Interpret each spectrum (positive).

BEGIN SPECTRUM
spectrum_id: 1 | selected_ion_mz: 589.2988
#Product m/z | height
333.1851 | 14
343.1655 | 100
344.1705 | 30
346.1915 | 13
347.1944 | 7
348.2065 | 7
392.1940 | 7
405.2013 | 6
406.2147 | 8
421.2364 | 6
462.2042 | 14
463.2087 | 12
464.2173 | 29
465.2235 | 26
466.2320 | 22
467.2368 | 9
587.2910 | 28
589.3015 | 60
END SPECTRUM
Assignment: Tentatively C=CC1=C(C)C(CC2=NC(=Cc3[nH]c(CC4NC(=O)C(C)=C4CC)c(C)c3CCC(=O)O)C(CCC(=O)O)=C2C)NC1=O (C33H40N4O6, [M+H]+). Likely class: Tetrapyrroles and derivatives. Observed at 241 s.
Possible structures for C33H40N4O6 [M+H]+ (probability): C=CC1=C(C)C(CC2=NC(=Cc3[nH]c(CC4NC(=O)C(C)=C4CC)c(C)c3CCC(=O)O)C(CCC(=O)O)=C2C)NC1=O, p=53%; not listed, p=47%
Peak formulas, by exact mass: 333.1851 = C23H25O2+; 343.1655 = C19H23N2O4+; 346.1915 = C22H24N3O+; 348.2065 = C22H26N3O+; 392.1940 = C23H26N3O3+; 405.2013 = C21H29N2O6+; 463.2087 = C28H31O6+; 464.2173 = C26H30N3O5+; 465.2235 = C28H33O6+; 466.2320 = C26H32N3O5+; 589.3015 = precursor

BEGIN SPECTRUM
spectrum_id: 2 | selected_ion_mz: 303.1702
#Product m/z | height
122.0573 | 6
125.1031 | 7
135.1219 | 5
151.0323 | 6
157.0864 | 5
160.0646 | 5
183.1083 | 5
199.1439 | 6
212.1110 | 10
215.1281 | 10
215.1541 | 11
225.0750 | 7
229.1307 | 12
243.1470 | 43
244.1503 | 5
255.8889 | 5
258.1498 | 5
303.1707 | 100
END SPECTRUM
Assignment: Ion C17H23N2O3+, likely [M+H]+ of C17H22N2O3; structure open. Observed at 249 s.

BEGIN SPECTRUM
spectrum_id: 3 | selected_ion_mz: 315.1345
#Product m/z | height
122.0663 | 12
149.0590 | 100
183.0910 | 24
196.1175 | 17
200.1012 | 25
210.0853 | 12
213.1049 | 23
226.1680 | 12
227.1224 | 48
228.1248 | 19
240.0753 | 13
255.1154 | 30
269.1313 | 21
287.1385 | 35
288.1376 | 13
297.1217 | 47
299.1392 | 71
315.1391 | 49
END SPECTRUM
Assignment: Ion C17H19N2O4+, likely [M+H]+ of C17H18N2O4; structure open. Observed at 229 s.

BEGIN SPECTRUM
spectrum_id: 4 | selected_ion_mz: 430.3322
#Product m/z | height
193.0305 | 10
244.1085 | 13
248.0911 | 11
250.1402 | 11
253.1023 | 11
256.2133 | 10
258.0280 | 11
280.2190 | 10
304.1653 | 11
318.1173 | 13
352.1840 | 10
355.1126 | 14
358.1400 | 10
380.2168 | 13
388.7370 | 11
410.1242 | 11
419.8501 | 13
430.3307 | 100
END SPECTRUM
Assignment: Ion formula probably C27H44NO3+. This scan alone may not settle the call. Observed at 220 s.

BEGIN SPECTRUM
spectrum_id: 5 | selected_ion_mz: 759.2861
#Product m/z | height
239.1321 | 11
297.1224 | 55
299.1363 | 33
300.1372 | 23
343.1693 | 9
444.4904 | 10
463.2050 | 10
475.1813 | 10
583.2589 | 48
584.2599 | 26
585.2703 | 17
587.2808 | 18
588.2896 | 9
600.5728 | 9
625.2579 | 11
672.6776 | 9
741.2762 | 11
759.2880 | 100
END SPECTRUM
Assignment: Ion C39H43N4O12+, likely [M+H]+ of C39H42N4O12; structure open. Likely class: Tetrapyrroles and derivatives. This scan alone may not settle the call. Observed at 251 s.
Peak formulas, by exact mass: 297.1224 = C17H17N2O3+; 625.2579 = C36H37N2O8+; 741.2762 = C39H41N4O11+ (loss of H2O); 759.2880 = precursor

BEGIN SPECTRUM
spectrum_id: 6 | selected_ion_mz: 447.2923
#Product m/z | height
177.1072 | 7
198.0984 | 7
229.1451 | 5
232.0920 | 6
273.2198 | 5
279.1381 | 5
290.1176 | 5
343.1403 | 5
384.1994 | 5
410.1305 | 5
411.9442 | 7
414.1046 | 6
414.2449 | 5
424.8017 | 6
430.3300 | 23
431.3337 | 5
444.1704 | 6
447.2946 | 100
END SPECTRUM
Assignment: Ion formula probably C21H44NaO8+. Another ion of the same compound would help confirm this. Observed at 233 s.

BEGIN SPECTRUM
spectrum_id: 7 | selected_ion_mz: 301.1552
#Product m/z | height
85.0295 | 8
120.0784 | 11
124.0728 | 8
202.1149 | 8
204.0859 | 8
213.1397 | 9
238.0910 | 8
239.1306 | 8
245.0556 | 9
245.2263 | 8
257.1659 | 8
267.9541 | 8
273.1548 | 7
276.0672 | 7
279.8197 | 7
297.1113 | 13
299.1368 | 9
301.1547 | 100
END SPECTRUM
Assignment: Ion formula probably C17H21N2O3+. Observed at 226 s.

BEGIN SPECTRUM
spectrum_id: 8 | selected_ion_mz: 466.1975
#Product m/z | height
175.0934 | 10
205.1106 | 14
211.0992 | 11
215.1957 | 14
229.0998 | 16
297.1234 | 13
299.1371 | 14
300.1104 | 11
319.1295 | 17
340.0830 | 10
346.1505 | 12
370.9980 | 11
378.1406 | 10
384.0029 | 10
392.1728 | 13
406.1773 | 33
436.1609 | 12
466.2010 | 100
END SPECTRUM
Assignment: Losses from the precursor: C2H4O2 to 406.1773. Observed at 241 s.

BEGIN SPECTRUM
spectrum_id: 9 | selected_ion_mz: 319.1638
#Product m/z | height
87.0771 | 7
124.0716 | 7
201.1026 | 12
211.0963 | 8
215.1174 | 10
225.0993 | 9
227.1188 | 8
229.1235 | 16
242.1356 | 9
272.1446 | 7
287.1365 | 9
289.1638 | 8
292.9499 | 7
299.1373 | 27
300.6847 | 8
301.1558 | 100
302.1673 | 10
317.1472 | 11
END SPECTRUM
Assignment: Ion C17H23N2O4+, likely [M+H]+ of C17H22N2O4; structure open. This scan alone may not settle the call. Observed at 227 s.
Peak formulas, by exact mass: 201.1026 = C12H13N2O+; 211.0963 = C11H15O4+; 215.1174 = C13H15N2O+; 227.1188 = C14H15N2O+ (loss of C3H8O3); 229.1235 = C15H17O2+ (loss of C2H6N2O2); 287.1365 = C16H19N2O3+ (loss of CH4O); 301.1558 = C17H21N2O3+ (loss of H2O)

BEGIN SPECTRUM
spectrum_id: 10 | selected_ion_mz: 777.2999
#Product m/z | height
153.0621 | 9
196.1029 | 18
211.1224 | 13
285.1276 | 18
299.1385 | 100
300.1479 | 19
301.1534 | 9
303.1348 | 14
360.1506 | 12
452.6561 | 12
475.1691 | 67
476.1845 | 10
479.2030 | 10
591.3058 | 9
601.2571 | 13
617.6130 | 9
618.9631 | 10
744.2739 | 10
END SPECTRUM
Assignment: Ion formula probably C39H45N4O13+. This scan alone may not settle the call. Observed at 242 s.
Peak formulas, by exact mass: 211.1224 = C14H15N2+; 299.1385 = C17H19N2O3+; 300.1479 = C20H18N3+; 303.1348 = C16H19N2O4+

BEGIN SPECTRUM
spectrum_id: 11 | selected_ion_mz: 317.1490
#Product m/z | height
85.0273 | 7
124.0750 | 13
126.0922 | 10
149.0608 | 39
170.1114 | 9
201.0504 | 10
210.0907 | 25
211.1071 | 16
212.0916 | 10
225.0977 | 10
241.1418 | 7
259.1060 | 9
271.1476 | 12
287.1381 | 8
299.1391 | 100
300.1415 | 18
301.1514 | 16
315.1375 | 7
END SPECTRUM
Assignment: Ion formula probably C17H21N2O4+. Observed at 222 s.
Peak formulas, by exact mass: 85.0273 = C4H5O2+; 124.0750 = C7H10NO+; 126.0922 = C7H12NO+; 210.0907 = C14H12NO+; 211.1071 = C10H15N2O3+; 212.0916 = C10H14NO4+; 259.1060 = C14H15N2O3+ (loss of C3H6O); 287.1381 = C16H19N2O3+ (loss of CH2O); 299.1391 = C17H19N2O3+ (loss of H2O)

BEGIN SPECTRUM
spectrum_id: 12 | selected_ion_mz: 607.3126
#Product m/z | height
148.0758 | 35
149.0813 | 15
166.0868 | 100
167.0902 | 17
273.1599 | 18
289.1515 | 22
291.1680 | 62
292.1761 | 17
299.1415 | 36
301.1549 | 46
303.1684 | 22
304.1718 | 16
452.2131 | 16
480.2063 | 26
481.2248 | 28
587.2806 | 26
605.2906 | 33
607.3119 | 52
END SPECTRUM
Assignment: Ion C33H43N4O7+, likely [M+H]+ of C33H42N4O7; structure open. Observed at 247 s.
Peak formulas, by exact mass: 148.0758 = C9H10NO+; 166.0868 = C9H12NO2+; 273.1599 = C16H21N2O2+; 292.1761 = C13H26NO6+; 299.1415 = C22H19O+; 301.1549 = C17H21N2O3+; 303.1684 = C17H23N2O3+; 607.3119 = precursor

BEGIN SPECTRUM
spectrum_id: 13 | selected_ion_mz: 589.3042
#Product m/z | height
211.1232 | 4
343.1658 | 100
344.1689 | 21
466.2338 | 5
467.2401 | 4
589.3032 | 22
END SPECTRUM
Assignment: Tentatively C=CC1=C(C)C(CC2=NC(=Cc3[nH]c(CC4NC(=O)C(C)=C4CC)c(C)c3CCC(=O)O)C(CCC(=O)O)=C2C)NC1=O (C33H40N4O6, [M+H]+). Likely class: Tetrapyrroles and derivatives. Observed at 220 s.
Possible structures for C33H40N4O6 [M+H]+ (probability): C=CC1=C(C)C(CC2=NC(=Cc3[nH]c(CC4NC(=O)C(C)=C4CC)c(C)c3CCC(=O)O)C(CCC(=O)O)=C2C)NC1=O, p=59%; not listed, p=41%
Peak formulas, by exact mass: 211.1232 = C14H15N2+; 343.1658 = C19H23N2O4+; 589.3032 = precursor

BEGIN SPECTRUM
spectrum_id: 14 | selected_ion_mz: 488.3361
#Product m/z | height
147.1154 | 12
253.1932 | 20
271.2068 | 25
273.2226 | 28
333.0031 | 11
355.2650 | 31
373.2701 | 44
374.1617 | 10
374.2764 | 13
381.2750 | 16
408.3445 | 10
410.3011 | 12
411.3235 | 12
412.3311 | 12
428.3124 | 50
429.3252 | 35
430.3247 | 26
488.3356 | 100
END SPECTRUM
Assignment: Ion formula probably C29H46NO5+. This scan alone may not settle the call. Observed at 239 s.

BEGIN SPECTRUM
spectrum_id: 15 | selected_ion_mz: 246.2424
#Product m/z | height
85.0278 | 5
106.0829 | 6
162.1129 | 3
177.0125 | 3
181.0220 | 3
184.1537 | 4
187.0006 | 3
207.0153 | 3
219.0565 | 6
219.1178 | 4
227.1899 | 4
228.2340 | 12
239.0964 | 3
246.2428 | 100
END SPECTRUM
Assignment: Composition C14H32NO2+; not identified further. Observed at 239 s.

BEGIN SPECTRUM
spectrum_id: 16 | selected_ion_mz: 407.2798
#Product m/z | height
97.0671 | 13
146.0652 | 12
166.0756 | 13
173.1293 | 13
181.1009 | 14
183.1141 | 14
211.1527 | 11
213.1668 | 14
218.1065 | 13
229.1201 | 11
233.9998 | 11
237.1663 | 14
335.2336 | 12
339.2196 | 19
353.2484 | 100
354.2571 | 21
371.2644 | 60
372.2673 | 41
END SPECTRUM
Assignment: Ion C24H39O5+, likely [M+H]+ of C24H38O5; structure open. Observed at 230 s.

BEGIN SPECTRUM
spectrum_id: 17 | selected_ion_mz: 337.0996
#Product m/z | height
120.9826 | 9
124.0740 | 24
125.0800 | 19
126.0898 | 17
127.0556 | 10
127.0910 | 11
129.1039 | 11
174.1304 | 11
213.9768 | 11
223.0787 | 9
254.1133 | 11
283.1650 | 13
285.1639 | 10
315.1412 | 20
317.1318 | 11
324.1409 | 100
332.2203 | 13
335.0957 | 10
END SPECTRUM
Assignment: Unassigned. Observed at 221 s.

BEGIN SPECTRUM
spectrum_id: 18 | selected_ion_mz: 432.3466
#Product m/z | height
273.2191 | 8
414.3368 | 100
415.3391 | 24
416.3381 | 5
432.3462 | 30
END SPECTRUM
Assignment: Composition C27H46NO3+; not identified further. This scan alone may not settle the call. Observed at 238 s.
Peak formulas, by exact mass: 273.2191 = C19H29O+; 414.3368 = C27H44NO2+ (loss of H2O); 432.3462 = precursor

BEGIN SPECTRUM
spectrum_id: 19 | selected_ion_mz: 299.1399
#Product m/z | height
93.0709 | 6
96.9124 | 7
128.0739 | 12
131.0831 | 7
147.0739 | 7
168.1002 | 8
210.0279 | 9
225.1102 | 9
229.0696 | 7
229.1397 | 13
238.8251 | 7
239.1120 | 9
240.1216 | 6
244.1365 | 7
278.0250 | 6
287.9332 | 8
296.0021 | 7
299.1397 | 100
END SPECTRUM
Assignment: Ion formula probably C17H19N2O3+. This scan alone may not settle the call. Observed at 244 s.

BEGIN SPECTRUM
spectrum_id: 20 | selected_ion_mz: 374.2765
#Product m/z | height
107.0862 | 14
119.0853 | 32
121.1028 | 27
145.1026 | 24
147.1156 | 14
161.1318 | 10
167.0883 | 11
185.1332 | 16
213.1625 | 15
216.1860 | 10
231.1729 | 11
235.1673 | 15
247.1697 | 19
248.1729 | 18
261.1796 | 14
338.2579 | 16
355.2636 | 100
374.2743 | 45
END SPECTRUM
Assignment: By mass alone: 161.1318 C12H17+, 119.0853 C9H11+, 107.0862 C8H11+. Observed at 250 s.

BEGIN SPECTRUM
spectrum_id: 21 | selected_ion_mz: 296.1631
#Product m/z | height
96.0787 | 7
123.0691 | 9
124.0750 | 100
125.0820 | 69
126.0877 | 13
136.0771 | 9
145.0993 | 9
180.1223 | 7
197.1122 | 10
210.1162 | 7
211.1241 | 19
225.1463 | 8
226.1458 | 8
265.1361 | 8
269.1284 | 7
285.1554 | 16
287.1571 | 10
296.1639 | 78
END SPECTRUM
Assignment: Ion formula probably C19H22NO2+. This scan alone may not settle the call. Observed at 214 s.

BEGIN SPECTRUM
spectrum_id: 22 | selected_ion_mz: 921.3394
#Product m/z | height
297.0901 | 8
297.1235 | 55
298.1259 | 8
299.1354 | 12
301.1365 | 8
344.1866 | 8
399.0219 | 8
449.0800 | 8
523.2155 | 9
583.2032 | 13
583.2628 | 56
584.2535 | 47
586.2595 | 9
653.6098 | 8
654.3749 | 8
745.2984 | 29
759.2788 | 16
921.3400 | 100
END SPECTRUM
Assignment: Ion formula probably C42H58NaO21+. This scan alone may not settle the call. Observed at 233 s.
Peak formulas, by exact mass: 297.1235 = C20H18NaO+; 299.1354 = C11H23O9+; 399.0219 = C8H15O18+; 745.2984 = C36H50NaO15+; 759.2788 = C36H48NaO16+; 921.3400 = precursor

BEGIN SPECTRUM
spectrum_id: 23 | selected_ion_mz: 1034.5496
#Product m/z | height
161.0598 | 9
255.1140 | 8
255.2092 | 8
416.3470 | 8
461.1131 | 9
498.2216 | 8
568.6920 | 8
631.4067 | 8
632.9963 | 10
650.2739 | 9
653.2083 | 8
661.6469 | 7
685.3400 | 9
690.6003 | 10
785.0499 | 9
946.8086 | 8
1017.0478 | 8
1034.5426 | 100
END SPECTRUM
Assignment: Ion formula probably C50H84NO21+. Observed at 209 s.
Peak formulas, by exact mass: 161.0598 = C10H9O2+; 255.2092 = C19H27+; 498.2216 = C38H28N+; 653.2083 = C23H41O21+; 685.3400 = C34H53O14+; 690.6003 = C43H80NO5+; 1034.5426 = precursor

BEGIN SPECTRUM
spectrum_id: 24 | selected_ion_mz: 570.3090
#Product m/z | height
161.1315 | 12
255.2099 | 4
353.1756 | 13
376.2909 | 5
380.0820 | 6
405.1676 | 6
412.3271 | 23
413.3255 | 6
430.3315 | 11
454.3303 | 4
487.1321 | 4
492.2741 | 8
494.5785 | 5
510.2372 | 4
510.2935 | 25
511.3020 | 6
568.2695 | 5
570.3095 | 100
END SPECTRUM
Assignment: Ion formula probably C29H48NO8S+. This scan alone may not settle the call. Observed at 218 s.

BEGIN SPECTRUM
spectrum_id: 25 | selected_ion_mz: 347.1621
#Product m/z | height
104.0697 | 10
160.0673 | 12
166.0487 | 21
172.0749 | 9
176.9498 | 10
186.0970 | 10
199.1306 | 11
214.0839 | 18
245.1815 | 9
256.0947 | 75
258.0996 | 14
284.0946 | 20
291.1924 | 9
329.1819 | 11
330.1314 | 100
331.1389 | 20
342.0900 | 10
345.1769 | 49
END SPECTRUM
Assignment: By mass alone: 104.0697 C4H10NO2+. Observed at 239 s.

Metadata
Organism: Homo sapiens
Instrument: impact
Preparation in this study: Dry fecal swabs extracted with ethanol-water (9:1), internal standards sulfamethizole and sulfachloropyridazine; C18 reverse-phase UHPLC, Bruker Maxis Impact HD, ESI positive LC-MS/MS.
Clinical group: healthy
Extract: ethanol-water (9:1)
Method: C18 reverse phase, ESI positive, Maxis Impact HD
Material: feces
Time: day 12
Study: Malawi Legume Study
Keywords: Stool, metabolomics
Accession: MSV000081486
